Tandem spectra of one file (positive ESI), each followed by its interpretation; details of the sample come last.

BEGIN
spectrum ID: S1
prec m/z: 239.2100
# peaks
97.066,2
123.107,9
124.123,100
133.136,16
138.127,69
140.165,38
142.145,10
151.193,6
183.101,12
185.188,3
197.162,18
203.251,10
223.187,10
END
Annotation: Best ion formula, uncertain: C14H27N2O+. A better scan would help confirm this. Elutes at 1943 s.

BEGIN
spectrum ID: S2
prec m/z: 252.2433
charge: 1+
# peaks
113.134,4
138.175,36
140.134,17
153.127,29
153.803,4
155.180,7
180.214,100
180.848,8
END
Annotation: The ion is C15H30N3+. A better scan would help confirm this. Much of the strong signal is not assigned to this ion. Elutes at 1954 s.

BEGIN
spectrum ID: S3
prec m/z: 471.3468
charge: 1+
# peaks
95.086,38 C7H11+
107.086,33 C8H11+
109.101,59 C8H13+
121.101,34 C9H13+
123.117,46 C9H15+
135.080,38 C9H11O+
149.096,39 C10H13O+
149.133,30 C11H17+
153.091,32 C9H13O2+
163.148,71 C12H19+
165.164,55 C12H21+
187.148,31 C14H19+
191.143,37 C13H19O+
205.158,100 C14H21O+
209.153,41 C13H21O2+
233.154,99 C15H21O2+
247.170,30 C16H23O2+
251.164,47 C15H23O3+
END
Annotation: Likely formula C30H46O4 ([M+H]+, ion C30H47O4+). Elutes at 1959 s.

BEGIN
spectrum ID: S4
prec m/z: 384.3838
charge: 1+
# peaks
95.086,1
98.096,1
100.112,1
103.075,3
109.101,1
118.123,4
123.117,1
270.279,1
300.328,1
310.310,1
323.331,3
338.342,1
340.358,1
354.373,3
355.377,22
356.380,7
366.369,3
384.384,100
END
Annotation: Best ion formula, uncertain: C24H50NO2+. Elutes at 1960 s.

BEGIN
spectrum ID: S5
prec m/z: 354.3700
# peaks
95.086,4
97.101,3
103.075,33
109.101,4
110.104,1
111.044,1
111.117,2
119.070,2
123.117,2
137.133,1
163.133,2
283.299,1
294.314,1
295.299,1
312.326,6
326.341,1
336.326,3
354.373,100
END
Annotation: Best ion formula, uncertain: C23H48NO+. Elutes at 1961 s.

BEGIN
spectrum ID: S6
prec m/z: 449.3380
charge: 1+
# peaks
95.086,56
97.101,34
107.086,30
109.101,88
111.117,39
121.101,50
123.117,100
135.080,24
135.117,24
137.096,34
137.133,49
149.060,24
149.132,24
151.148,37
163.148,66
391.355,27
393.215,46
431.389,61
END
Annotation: Small ions: 163.148 C12H19+, 151.148 C11H19+, 149.132 C11H17+, 137.133 C10H17+, 135.117 C10H15+, 123.117 C9H15+, 121.101 C9H13+, 111.117 C8H15+, 109.101 C8H13+, 107.086 C8H11+, 97.101 C7H13+, 95.086 C7H11+. Ranked ion formulas (unconfirmed): C26H45N2O4+ (score 0.22, explains 81%). Elutes at 1966 s.

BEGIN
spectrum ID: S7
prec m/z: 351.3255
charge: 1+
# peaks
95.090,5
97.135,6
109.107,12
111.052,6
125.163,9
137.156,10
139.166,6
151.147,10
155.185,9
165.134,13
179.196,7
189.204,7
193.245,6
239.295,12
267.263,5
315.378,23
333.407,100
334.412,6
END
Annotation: The ion is C23H43O2+. A better scan would help confirm this. Much of the strong signal is not assigned to this ion. Elutes at 1967 s.

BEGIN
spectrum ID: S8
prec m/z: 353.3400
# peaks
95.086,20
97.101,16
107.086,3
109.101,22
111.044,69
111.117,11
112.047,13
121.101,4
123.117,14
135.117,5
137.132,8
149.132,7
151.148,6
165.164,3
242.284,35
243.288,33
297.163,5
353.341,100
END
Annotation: Small ions: 151.148 C11H19+, 149.132 C11H17+, 137.132 C10H17+, 135.117 C10H15+, 123.117 C9H15+, 121.101 C9H13+, 111.117 C8H15+, 109.101 C8H13+, 97.101 C7H13+, 95.086 C7H11+. Elutes at 1967 s.

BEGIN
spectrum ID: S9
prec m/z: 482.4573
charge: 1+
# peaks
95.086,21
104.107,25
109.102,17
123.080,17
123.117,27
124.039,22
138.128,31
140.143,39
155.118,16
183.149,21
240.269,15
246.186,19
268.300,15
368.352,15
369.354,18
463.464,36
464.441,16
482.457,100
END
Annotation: Small ions: 140.143 C9H18N+, 138.128 C9H16N+, 123.117 C9H15+, 109.102 C8H13+, 104.107 C5H14NO+, 95.086 C7H11+. Commonly read as 104.107 (choline), though other structures fit. Elutes at 1972 s.

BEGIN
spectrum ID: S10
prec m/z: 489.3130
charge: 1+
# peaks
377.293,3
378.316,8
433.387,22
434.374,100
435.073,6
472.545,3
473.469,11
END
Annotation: The ion is C29H46O4P+. A better scan would help confirm this. Much of the strong signal is not assigned to this ion. Elutes at 1978 s.

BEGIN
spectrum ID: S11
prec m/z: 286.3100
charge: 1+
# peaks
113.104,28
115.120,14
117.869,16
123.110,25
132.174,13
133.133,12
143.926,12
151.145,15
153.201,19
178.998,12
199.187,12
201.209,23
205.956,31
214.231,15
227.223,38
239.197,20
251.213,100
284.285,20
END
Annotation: Best ion formula, uncertain: C18H40NO+. Much of the strong signal is not assigned to this ion. Elutes at 1979 s.

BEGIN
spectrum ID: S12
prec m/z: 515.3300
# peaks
227.201,11
347.141,8 C19H24O4P+
403.203,100 C23H32O4P+
459.266,91 C27H40O4P+ (C4H8 lost)
515.328,24 C31H48O4P+ precursor
END
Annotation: Likely formula C31H47O4P ([M+H]+, ion C31H48O4P+). Elutes at 1983 s.

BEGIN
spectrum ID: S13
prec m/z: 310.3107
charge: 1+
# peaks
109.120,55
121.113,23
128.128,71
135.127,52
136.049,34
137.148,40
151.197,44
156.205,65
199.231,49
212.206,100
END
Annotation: Best ion formula, uncertain: C20H40NO+. Much of the strong signal is not assigned to this ion. Elutes at 1984 s.

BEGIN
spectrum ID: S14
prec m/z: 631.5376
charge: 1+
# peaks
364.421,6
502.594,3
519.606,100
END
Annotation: Likely inorganic or metal-containing ion. A better scan would help confirm this. Elutes at 1986 s.

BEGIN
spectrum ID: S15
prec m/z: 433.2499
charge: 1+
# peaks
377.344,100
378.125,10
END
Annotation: Best ion formula, uncertain: C25H38O4P+. A better scan would help confirm this. Much of the strong signal is not assigned to this ion. Elutes at 1988 s.

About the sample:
Organism or sample type: Homo sapiens
Mass spectrometer: LTQ Orbitrap Velos
Study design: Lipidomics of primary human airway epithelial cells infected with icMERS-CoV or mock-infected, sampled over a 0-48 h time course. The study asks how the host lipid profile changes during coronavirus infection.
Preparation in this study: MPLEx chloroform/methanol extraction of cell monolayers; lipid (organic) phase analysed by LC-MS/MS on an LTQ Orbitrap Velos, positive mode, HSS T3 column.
Treatment: mock infection
Time: 48 h
Material: primary human airway epithelial cells
Method: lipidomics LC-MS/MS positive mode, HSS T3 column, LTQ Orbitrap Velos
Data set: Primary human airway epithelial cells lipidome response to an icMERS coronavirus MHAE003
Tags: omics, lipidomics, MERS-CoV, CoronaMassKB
